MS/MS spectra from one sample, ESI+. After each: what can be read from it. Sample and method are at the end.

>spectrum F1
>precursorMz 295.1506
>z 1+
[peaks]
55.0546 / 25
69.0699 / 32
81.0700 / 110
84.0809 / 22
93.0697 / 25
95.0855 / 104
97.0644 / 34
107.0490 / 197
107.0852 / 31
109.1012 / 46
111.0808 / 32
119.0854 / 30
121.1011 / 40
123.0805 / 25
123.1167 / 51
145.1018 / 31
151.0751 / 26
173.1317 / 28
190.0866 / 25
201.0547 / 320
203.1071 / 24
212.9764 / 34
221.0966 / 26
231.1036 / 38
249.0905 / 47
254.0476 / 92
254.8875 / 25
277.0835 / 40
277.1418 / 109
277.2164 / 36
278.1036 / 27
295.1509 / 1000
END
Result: Tentative composition C14H24NaO5+. This scan alone may not settle the call. Estimated probability 0.73. tR 3.7 min.
Fragment ions: 55.0546 = C4H7+; 69.0699 = C5H9+; 81.0700 = C6H9+; 93.0697 = C7H9+; 95.0855 = C7H11+; 97.0644 = C6H9O+; 107.0490 = C7H7O+; 107.0852 = C8H11+; 109.1012 = C8H13+; 111.0808 = C7H11O+; 119.0854 = C9H11+; 121.1011 = C9H13+; 123.0805 = C8H11O+; 123.1167 = C9H15+; 145.1018 = C11H13+; 151.0751 = C9H11O2+; 173.1317 = C13H17+; 203.1071 = C13H15O2+ loss of CH9NaO3; 277.1418 = C14H22NaO4+ loss of H2O; 295.1509 = C14H24NaO5+ precursor

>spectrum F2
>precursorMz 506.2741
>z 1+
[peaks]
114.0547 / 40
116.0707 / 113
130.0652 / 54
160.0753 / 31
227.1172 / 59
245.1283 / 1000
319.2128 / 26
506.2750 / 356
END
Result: Tentative composition C28H36N5O4+. Class: Indoles and derivatives. Estimated probability 0.79. tR 3.8 min.
Fragment ions: 114.0547 = C5H8NO2+; 116.0707 = C5H10NO2+; 130.0652 = C9H8N+; 227.1172 = C14H15N2O+; 245.1283 = C14H17N2O2+; 506.2750 = C28H36N5O4+ precursor

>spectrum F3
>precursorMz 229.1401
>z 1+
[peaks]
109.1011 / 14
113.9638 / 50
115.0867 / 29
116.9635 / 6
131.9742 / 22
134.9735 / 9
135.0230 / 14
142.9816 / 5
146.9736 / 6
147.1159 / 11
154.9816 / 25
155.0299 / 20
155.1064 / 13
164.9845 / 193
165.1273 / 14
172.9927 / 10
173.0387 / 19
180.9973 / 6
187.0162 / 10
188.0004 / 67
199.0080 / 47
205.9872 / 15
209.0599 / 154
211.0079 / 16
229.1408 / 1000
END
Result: Tentative composition C10H22NaO4+. This ion alone may not settle the call. tR 3.9 min.

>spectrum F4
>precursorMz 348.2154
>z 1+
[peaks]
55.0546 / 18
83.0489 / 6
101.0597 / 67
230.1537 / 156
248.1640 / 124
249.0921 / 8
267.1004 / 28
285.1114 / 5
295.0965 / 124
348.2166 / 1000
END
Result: Tentative composition C20H30NO4+. Estimated probability 0.89. tR 3.9 min.
Fragment ions: 55.0546 = C4H7+; 101.0597 = C5H9O2+; 230.1537 = C15H20NO+; 248.1640 = C15H22NO2+; 348.2166 = C20H30NO4+ precursor
Chance of each structure for C20H30NO4 [M]+: O=C(O)CCCCCCCC=Cc1cccc[n+]1CCCCC(=O)O (in silico) 0.13; O=C(O)CCCCCCCC=Cc1ccc[n+](CCCCC(=O)O)c1 (in silico) 0.04; none of these 0.83

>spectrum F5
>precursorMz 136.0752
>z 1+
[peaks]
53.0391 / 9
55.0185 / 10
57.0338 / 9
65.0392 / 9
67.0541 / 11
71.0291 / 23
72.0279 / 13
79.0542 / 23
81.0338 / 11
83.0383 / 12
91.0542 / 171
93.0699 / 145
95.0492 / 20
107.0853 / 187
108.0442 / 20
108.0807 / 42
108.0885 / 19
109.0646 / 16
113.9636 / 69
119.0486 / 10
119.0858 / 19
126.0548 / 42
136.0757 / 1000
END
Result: Composition C8H10NO+; not identified further. Estimated probability 1.00. tR 3.9 min.
Fragment ions: 53.0391 = C4H5+ loss of C4H5NO; 55.0185 = C3H3O+ loss of C5H7N; 57.0338 = C3H5O+ loss of C5H5N; 65.0392 = C5H5+ loss of C3H5NO; 67.0541 = C5H7+ loss of C3H3NO; 79.0542 = C6H7+ loss of C2H3NO; 81.0338 = C5H5O+ loss of C3H5N; 91.0542 = C7H7+ loss of CH3NO; 93.0699 = C7H9+ loss of HNCO; 95.0492 = C6H7O+ loss of C2H3N; 108.0442 = C6H6NO+ loss of C2H4; 108.0807 = C7H10N+ loss of CO; 109.0646 = C7H9O+ loss of HCN; 119.0486 = C8H7O+ loss of NH3; 136.0757 = C8H10NO+ precursor

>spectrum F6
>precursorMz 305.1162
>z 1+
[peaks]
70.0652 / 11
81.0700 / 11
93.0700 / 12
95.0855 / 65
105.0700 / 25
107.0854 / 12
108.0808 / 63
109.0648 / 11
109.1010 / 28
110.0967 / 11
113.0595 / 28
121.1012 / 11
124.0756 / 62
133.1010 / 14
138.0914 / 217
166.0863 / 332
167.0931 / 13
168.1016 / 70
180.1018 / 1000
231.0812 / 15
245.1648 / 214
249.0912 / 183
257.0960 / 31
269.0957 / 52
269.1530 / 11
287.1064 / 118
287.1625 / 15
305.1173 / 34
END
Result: Candidate ion formulas, none certain: C12H21N2O5S+ 0.52. The first would be C12H20N2O5S as [M+H]+. Assuming C12H21N2O5S+: peaks explained: 287.1064 C12H19N2O4S+, 269.0957 C12H17N2O3S+, 249.0912 C9H17N2O4S+, 180.1018 C10H14NO2+, 168.1016 C9H14NO2+, 166.0863 C9H12NO2+, 138.0914 C8H12NO+, 124.0756 C7H10NO+, 108.0808 C7H10N+, 95.0855 C7H11+. Mass differences fit H2O to 287.1064. tR 4.0 min.

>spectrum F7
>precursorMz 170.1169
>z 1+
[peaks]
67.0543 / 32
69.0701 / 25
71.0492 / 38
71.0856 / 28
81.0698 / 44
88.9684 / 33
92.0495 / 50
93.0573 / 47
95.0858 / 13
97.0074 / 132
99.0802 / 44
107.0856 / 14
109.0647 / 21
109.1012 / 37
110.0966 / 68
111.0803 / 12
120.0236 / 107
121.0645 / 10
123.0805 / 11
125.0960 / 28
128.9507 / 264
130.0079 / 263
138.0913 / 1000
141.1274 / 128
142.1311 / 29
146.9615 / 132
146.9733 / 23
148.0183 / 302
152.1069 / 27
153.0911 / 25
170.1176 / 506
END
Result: C9H16NO2+; most likely C9H15NO2 as [M+H]+. No structure assigned. tR 4.0 min.

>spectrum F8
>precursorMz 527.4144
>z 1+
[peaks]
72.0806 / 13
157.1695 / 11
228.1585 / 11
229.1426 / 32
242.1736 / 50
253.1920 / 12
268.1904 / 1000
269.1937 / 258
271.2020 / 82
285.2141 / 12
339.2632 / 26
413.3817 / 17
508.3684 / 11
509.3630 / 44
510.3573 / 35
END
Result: C28H55N4O5+; most likely C28H54N4O5 as [M+H]+. No structure assigned. This scan alone may not settle the call. Estimated probability 0.83. tR 4.0 min.
Fragment ions: 268.1904 = C15H26NO3+; 271.2020 = C14H27N2O3+

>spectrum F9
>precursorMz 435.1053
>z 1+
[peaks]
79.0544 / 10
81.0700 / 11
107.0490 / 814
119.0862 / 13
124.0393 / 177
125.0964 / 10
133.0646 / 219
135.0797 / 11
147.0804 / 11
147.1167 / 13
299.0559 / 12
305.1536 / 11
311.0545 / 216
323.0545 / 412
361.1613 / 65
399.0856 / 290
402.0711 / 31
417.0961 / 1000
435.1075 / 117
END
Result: C24H19O8+; most likely C24H18O8 as [M+H]+. No structure assigned. Estimated probability 0.78. tR 4.2 min.
Fragment ions: 107.0490 = C7H7O+; 133.0646 = C9H9O+; 311.0545 = C17H11O6+; 323.0545 = C18H11O6+; 399.0856 = C24H15O6+ loss of 2 H2O; 417.0961 = C24H17O7+ loss of H2O; 435.1075 = C24H19O8+ precursor

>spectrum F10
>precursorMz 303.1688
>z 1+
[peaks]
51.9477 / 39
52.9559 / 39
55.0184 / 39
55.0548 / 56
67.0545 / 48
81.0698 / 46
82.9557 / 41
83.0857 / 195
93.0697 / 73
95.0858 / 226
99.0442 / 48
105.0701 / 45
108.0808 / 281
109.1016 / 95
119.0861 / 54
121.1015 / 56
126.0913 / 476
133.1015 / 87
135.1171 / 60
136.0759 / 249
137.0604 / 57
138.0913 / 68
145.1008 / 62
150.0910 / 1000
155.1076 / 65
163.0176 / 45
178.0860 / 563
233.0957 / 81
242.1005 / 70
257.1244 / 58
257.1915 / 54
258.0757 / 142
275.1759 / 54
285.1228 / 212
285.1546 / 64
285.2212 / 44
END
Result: Composition C17H23N2O3+; not identified further. This scan alone may not settle the call. Estimated probability 0.95. tR 4.2 min.
Fragment ions: 55.0548 = C4H7+; 67.0545 = C5H7+; 81.0698 = C6H9+; 83.0857 = C6H11+; 93.0697 = C7H9+; 95.0858 = C7H11+; 99.0442 = C5H7O2+; 105.0701 = C8H9+; 108.0808 = C7H10N+; 109.1016 = C8H13+; 119.0861 = C9H11+; 121.1015 = C9H13+; 126.0913 = C7H12NO+; 133.1015 = C10H13+; 135.1171 = C10H15+; 136.0759 = C8H10NO+; 137.0604 = C8H9O2+; 138.0913 = C8H12NO+; 145.1008 = C11H13+; 150.0910 = C9H12NO+; 155.1076 = C9H15O2+; 178.0860 = C10H12NO2+; 275.1759 = C16H23N2O2+ loss of CO

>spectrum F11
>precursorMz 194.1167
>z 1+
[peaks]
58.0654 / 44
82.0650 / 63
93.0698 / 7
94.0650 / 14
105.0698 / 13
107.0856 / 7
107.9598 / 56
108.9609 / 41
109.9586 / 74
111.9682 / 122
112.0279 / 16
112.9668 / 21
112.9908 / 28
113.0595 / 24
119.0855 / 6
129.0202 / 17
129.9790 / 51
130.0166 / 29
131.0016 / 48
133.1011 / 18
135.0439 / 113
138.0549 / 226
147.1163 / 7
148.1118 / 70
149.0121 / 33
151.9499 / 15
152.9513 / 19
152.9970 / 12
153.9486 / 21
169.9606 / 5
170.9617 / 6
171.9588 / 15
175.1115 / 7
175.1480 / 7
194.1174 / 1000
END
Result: C11H16NO2+; most likely C11H15NO2 as [M+H]+. No structure assigned. Estimated probability 0.75. tR 4.3 min.
Fragment ions: 58.0654 = C3H8N+; 82.0650 = C5H8N+; 94.0650 = C6H8N+; 105.0698 = C8H9+ loss of C3H7NO2; 113.0595 = C6H9O2+ loss of C5H7N; 133.1011 = C10H13+ loss of CH3NO2; 135.0439 = C8H7O2+ loss of C3H9N; 138.0549 = C7H8NO2+ loss of C4H8; 148.1118 = C10H14N+ loss of CH2O2; 194.1174 = C11H16NO2+ precursor

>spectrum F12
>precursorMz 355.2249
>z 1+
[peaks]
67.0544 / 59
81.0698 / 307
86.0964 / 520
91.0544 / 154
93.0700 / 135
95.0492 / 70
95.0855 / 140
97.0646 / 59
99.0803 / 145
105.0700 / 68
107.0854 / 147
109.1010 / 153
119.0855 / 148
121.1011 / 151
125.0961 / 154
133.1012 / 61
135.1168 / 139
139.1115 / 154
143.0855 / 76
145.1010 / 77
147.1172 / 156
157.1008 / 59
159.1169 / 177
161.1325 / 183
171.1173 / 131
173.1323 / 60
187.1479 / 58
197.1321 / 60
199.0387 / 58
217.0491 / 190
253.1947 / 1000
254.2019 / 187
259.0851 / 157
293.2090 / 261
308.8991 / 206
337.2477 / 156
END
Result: Small ions: 173.1323 C13H17+, 171.1173 C13H15+, 161.1325 C12H17+, 159.1169 C12H15+, 157.1008 C12H13+, 147.1172 C11H15+, 145.1010 C11H13+, 143.0855 C11H11+, 139.1115 C9H15O+, 135.1168 C10H15+, 133.1012 C10H13+, 125.0961 C8H13O+, 121.1011 C9H13+, 119.0855 C9H11+, 109.1010 C8H13+, 107.0854 C8H11+, 105.0700 C8H9+, 99.0803 C6H11O+, 97.0646 C6H9O+, 95.0855 C7H11+, 95.0492 C6H7O+, 93.0700 C7H9+, 91.0544 C7H7+, 86.0964 C5H12N+, 81.0698 C6H9+, 67.0544 C5H7+. tR 4.3 min.

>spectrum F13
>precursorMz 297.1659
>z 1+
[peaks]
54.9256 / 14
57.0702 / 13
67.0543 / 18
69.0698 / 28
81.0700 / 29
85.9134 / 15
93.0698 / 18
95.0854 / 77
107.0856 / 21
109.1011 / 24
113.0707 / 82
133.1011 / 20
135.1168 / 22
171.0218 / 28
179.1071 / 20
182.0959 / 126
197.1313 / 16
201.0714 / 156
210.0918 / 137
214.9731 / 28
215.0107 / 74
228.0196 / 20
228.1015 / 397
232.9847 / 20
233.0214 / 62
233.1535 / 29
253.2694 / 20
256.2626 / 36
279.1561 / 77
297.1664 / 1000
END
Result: Composition C14H26NaO5+; not identified further. This ion alone may not settle the call. tR 4.4 min.

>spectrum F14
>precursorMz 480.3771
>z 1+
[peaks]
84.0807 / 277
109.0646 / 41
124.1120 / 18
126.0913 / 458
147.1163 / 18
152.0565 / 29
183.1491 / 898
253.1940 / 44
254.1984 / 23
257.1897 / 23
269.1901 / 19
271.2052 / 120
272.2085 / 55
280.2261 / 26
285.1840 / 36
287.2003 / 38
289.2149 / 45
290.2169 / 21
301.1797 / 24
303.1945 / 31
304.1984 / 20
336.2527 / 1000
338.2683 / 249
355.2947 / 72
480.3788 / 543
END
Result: Tentative composition C27H50N3O4+. This ion alone may not settle the call. Estimated probability 0.79. tR 4.5 min.
Fragment ions: 84.0807 = C5H10N+; 109.0646 = C7H9O+; 126.0913 = C7H12NO+; 183.1491 = C10H19N2O+; 253.1940 = C19H25+; 336.2527 = C20H34NO3+; 338.2683 = C20H36NO3+; 355.2947 = C20H39N2O3+; 480.3788 = C27H50N3O4+ precursor

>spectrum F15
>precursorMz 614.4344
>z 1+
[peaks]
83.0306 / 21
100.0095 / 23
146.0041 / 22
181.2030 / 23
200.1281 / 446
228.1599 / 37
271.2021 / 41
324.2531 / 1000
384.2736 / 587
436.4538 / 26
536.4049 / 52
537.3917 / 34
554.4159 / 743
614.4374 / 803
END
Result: Candidate ion formulas, none certain: C32H60N3O8+ 0.65. Assuming C32H60N3O8+: peaks explained: 554.4159 C30H56N3O6+, 536.4049 C30H54N3O5+, 384.2736 C21H38NO5+, 324.2531 C19H34NO3+, 271.2021 C14H27N2O3+, 200.1281 C10H18NO3+. Mass differences fit C2H4O2 to 554.4159. tR 4.5 min.

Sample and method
Sample origin: Equus quagga boehmi
Mass spectrometer: Q Exactive
This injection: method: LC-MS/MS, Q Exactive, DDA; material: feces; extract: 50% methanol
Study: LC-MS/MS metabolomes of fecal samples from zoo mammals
